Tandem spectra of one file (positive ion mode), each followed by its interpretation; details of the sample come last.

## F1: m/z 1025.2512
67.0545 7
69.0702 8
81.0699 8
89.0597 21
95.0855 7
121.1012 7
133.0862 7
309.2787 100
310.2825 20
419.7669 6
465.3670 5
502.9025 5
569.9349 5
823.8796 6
By mass alone: 89.0597 C4H9O2+, 81.0699 C6H9+, 69.0702 C5H9+. Commonly read as 89.0597 (polyethylene glycol unit), though other structures fit. Formula: undetermined. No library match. Retention time: 462 s.

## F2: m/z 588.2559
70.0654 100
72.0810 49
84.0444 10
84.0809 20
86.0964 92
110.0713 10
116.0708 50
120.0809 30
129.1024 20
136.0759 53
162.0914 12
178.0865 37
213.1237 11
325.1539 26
By mass alone: 136.0759 C8H10NO+, 86.0964 C5H12N+, 70.0654 C4H8N+. Commonly read as 136.0759 (tyrosine immonium), 86.0964 (leucine or isoleucine immonium), 70.0654 (proline immonium), though other structures fit. Formula: undetermined. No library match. Retention time: 172 s.

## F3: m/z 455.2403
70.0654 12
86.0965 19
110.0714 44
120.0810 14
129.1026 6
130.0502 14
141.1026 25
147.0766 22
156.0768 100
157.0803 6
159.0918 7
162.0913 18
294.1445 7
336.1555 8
[M+H]+ of C23H30N6O4; a weak lead is CC(C)CC(N)C(=O)NC(Cc1c[nH]c2ccccc12)C(=O)NC(Cc1cnc[nH]1)C(=O)O or something close to it. Class: Polypeptides. Retention time: 79 s.
Structure candidates for C23H30N6O4 [M+H]+, most likely first: CCC(C)C(N)C(=O)NC(Cc1c[nH]c2ccccc12)C(=O)NC(Cc1cnc[nH]1)C(=O)O 7%; CC(C)CC(N)C(=O)NC(Cc1c[nH]c2ccccc12)C(=O)NC(Cc1cnc[nH]1)C(=O)O 4%; not listed 89%

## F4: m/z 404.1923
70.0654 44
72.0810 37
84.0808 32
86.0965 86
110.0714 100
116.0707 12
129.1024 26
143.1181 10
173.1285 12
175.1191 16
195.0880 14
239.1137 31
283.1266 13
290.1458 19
[M+H]+ of C19H25N5O5; a weak lead is CC(O)C(NC(=O)C(N)Cc1cnc[nH]1)C(=O)NC(Cc1ccccc1)C(=O)O or something close to it. Class: Polypeptides. A better scan would help confirm this. Retention time: 33 s.
Structure candidates for C19H25N5O5 [M+H]+, most likely first: CC(O)C(NC(=O)C(N)Cc1cnc[nH]1)C(=O)NC(Cc1ccccc1)C(=O)O 64%; not listed 36%

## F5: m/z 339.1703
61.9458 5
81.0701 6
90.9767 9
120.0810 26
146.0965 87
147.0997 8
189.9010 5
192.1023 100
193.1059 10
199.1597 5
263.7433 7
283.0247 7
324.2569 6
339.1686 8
By mass alone: 146.0965 C10H12N+, 120.0810 C8H10N+, 81.0701 C6H9+. Commonly read as 120.0810 (phenylalanine immonium), though other structures fit. Candidate ion formulas, none certain: C20H23N2O3+ 0.77. Top candidate: [M+H]+ of C20H22N2O3. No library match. Retention time: 204 s.

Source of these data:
Organism: Paraprevotella clara
MS platform: Q Exactive
Preparation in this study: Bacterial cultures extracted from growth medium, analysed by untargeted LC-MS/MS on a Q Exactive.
Strain: G000436895 | Paraprevotella clara DSM 19731
Material: bacterial culture
Treatment: no bile acids (control)
Time: 72 h
Data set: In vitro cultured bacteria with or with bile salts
